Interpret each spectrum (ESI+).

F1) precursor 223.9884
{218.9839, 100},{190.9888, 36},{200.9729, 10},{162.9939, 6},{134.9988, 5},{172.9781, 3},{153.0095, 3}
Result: Reads as metal adduct ion. (p = 0.58). tR 0.2 min.

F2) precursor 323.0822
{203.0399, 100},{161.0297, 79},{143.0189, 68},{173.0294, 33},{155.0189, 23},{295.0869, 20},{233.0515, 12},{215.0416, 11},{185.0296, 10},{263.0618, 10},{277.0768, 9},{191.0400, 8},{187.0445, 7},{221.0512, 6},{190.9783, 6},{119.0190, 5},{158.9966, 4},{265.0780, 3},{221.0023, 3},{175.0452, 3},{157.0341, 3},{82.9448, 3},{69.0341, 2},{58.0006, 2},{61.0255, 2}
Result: Mass differences fit CO to 295.0869, C6H10O5 to 161.0297, C6H12O6 to 143.0189. Formula: undetermined. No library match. tR 0.3 min.

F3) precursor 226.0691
{226.0696, 100} "C8H13NNaO5+ (precursor)",{209.1284, 28},{96.0444, 15} "C5H6NO+",{208.0609, 10},{180.0656, 9},{97.0286, 9} "C5H5O2+",{126.0549, 8} "C6H8NO2+",{85.0284, 6} "C4H5O2+",{208.0971, 6},{162.0550, 5},{130.0497, 5} "C5H8NO3+ (C3H5NaO2 lost)",{87.0442, 5} "C4H7O2+",{180.1024, 5},{140.0340, 4} "C6H6NO3+ (C2H7NaO2 lost)",{70.0654, 4} "C4H8N+",{152.0704, 4} "C8H10NO2+ (H3NaO3 lost)",{125.0709, 4},{134.0600, 3} "C8H8NO+ (H5NaO4 lost)",{101.0593, 3} "C5H9O2+",{84.0446, 3} "C4H6NO+",{164.0703, 3},{138.0554, 3} "C7H8NO2+ (CH5NaO3 lost)",{203.0398, 3},{85.0648, 2} "C5H9O+",{84.0810, 2} "C5H10N+",{108.0446, 2} "C6H6NO+",{110.0602, 2} "C6H8NO+",{131.0183, 2}
Result: Ion formula probably C8H13NNaO5+. This scan alone may not settle the call. (p = 0.68). tR 0.4 min.

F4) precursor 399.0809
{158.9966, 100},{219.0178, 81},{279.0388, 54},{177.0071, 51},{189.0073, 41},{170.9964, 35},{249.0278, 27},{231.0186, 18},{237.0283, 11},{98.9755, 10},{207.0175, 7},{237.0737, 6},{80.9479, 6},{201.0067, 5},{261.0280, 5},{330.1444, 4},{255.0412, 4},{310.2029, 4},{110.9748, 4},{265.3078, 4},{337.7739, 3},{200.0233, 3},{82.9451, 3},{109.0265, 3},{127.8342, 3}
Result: Reads as metal adduct ion. (p = 0.83). tR 0.3 min.

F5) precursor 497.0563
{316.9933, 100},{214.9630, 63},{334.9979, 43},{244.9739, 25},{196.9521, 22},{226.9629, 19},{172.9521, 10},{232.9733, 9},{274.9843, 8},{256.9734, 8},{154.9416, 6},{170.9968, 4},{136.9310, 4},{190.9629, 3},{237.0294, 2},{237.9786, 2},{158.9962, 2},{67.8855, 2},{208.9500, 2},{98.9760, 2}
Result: Reads as inorganic or metal-containing ion. (p = 0.80). tR 0.3 min.

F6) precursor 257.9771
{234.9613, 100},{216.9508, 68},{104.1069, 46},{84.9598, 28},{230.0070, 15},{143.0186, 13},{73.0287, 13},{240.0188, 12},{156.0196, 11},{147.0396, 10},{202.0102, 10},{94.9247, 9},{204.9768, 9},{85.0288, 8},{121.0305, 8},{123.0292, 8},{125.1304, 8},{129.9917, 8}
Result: Reads as inorganic or metal-containing ion. This scan alone may not settle the call. (p = 0.78). tR 0.2 min.

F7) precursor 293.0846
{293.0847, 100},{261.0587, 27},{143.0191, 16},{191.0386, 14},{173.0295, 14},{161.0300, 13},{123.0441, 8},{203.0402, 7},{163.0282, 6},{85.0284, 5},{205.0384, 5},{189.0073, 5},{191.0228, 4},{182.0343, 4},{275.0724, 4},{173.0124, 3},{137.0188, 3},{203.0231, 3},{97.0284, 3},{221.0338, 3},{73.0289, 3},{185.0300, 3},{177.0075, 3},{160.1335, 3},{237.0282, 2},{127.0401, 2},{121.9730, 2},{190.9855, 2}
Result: Mass differences fit CH4O to 261.0587. Fragments with one fitting formula: 123.0441 C7H7O2+, 97.0284 C5H5O2+, 85.0284 C4H5O2+, 73.0289 C3H5O2+. Formula: undetermined. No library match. tR 0.3 min.

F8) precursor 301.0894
{198.9853, 100} "C5H4NaO7+",{301.0894, 74} "C11H18NaO8+ (precursor)",{216.9960, 31} "C5H6NaO8+ (C6H12 lost)",{228.9960, 22} "C6H6NaO8+ (C5H12 lost)",{180.9745, 9},{210.9853, 8},{240.9961, 5},{222.0017, 3},{247.0077, 3},{259.0070, 2},{85.0286, 2},{160.0130, 2},{252.9957, 2},{199.9869, 2},{271.0057, 1},{173.0299, 1},{145.0073, 1},{219.9906, 1},{177.9800, 1},{175.0185, 1},{174.9855, 1},{143.0190, 1},{151.0084, 1}
Result: Ion formula probably C11H18NaO8+. Another ion of the same compound would help confirm this. (p = 0.73). tR 0.3 min.

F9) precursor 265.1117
{122.0713, 100} "C6H8N3+",{144.0478, 25} "C6H10NOS+",{189.0070, 18},{170.9965, 18},{98.9753, 15},{144.9807, 12},{162.9916, 11},{158.9967, 10},{116.9857, 8},{177.0072, 8},{128.9858, 7},{146.9966, 7},{110.9752, 6},{237.0280, 5},{134.9963, 4},{174.9915, 4},{81.0449, 4} "C4H5N2+",{163.0276, 4},{73.0287, 4},{85.0285, 4},{265.1153, 3},{193.0019, 3},{205.0010, 2},{219.0178, 2},{175.0275, 2},{145.0161, 2},{97.0285, 2},{69.0337, 2}
Result: Composition C12H17N4OS+; not identified further. This scan alone may not settle the call. (p = 0.98). tR 0.3 min.

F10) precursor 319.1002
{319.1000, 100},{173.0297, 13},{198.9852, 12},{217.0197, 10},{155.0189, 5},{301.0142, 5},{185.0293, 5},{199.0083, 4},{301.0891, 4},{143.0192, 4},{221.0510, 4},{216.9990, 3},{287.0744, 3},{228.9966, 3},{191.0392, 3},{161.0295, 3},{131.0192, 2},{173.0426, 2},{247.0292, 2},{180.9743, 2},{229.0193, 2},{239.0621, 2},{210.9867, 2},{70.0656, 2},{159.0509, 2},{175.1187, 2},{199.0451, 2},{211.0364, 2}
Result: Mass differences fit H2O to 301.0891, CH4O to 287.0744, C6H10O4 to 173.0426. Fragments with one fitting formula: 70.0656 C4H8N+. Formula: undetermined. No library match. tR 0.3 min.

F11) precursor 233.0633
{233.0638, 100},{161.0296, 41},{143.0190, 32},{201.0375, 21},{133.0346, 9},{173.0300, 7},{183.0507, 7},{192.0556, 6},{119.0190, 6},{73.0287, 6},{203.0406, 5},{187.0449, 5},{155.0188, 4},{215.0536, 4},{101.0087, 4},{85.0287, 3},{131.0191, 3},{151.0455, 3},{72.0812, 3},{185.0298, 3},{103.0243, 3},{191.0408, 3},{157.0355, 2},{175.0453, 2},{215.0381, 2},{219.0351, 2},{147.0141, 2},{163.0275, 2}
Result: Ion C7H14NaO7+, likely [M+Na]+ of C7H14O7; structure open. tR 0.3 min.

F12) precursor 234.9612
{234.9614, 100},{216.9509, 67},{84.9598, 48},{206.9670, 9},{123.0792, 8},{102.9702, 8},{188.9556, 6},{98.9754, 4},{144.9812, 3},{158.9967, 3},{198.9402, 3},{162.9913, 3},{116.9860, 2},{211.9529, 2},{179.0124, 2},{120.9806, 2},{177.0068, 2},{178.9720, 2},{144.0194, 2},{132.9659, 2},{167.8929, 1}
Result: Reads as inorganic or metal-containing ion. (p = 0.80). tR 0.2 min.

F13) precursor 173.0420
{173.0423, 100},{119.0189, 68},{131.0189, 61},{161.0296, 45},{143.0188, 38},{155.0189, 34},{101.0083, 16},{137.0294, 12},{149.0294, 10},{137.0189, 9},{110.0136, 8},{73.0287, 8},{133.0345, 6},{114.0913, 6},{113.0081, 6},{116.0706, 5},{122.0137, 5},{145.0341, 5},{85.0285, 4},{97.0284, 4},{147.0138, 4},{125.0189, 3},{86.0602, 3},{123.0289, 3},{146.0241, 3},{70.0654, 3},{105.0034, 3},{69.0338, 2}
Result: Fragments with one fitting formula: 73.0287 C3H5O2+. Formula: undetermined. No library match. tR 0.3 min.

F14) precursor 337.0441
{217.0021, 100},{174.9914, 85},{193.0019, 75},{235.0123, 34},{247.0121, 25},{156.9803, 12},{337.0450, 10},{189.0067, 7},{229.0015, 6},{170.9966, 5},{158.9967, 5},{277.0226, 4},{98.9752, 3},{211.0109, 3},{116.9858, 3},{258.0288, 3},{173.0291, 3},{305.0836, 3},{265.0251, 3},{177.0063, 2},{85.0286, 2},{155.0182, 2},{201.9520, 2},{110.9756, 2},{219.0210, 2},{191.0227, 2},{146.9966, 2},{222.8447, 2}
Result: Reads as metal adduct ion. (p = 0.84). tR 0.4 min.

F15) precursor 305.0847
{305.0850, 100} "C10H18NaO9+ (precursor)",{203.0395, 13} "C4H11O9+",{185.0293, 8} "C4H9O8+",{143.0194, 3} "C2H7O7+",{215.0392, 3} "C5H11O9+ (C5H7Na lost)",{173.0295, 3} "C3H9O8+",{161.0296, 3},{245.0496, 3},{173.0431, 2} "C5H10NaO5+",{155.0185, 2} "C3H7O7+",{233.0513, 2},{287.0727, 2},{197.0304, 2},{157.0345, 2} "C3H9O7+",{273.0583, 1} "C9H14NaO8+ (CH4O lost)",{115.0369, 1} "C3H8NaO3+",{191.0400, 1},{159.0507, 1},{119.0190, 1},{175.0450, 1},{273.0933, 1},{187.0591, 1},{157.9864, 1},{172.9903, 1},{221.0515, 1},{154.0129, 1},{227.0415, 1},{145.0342, 1}
Result: Ion formula probably C10H18NaO9+. This scan alone may not settle the call. (p = 0.81). tR 0.3 min.

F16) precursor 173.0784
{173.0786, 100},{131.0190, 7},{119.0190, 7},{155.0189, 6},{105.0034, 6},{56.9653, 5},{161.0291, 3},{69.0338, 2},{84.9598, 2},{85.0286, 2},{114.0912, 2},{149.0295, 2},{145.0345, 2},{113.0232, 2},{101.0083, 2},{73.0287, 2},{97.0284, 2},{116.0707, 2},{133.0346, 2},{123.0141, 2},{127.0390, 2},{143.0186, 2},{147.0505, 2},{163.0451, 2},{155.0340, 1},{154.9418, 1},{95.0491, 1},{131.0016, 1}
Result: Fragments with one fitting formula: 127.0390 C6H7O3+, 116.0707 C5H10NO2+, 113.0232 C5H5O3+, 97.0284 C5H5O2+. Formula: undetermined. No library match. tR 0.4 min.

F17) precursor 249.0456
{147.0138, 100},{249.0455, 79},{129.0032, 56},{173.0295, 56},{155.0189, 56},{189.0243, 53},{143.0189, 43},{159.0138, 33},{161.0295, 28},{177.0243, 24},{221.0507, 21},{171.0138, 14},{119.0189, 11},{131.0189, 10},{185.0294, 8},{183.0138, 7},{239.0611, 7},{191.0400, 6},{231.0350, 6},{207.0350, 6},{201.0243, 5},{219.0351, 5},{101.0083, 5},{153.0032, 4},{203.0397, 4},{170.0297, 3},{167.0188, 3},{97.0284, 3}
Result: Mass differences fit CO to 221.0507, C2H4O2 to 189.0243. Formula: undetermined. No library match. tR 0.3 min.

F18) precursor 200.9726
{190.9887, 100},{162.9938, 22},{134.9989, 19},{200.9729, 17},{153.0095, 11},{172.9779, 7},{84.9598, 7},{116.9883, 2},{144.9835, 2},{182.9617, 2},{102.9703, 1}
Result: Likely calcium adduct ion: CaC8H3NO3+. (p = 0.93). tR 0.2 min.

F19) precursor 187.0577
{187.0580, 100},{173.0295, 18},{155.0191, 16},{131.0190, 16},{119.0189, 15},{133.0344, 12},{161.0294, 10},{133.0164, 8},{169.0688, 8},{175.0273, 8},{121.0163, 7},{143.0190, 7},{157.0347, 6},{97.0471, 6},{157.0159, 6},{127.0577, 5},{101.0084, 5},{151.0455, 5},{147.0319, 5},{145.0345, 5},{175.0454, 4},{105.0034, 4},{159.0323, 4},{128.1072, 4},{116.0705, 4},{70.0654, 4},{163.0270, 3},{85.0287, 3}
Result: Formula: undetermined. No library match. tR 0.3 min.

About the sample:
Organism: Homo sapiens
Acquired on: Q Exactive
Study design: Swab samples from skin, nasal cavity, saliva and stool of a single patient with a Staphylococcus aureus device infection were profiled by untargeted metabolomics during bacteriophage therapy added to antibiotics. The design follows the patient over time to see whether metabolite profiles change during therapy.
Sample: clinical group: Staphylococcus aureus device infection; material: feces swab; treatment: bacteriophage therapy with antibiotics; time: day 32; method: C18 reverse phase, positive ESI, Q Exactive; extract: ethanol-water (9:1)
Data set: Bacteriophage
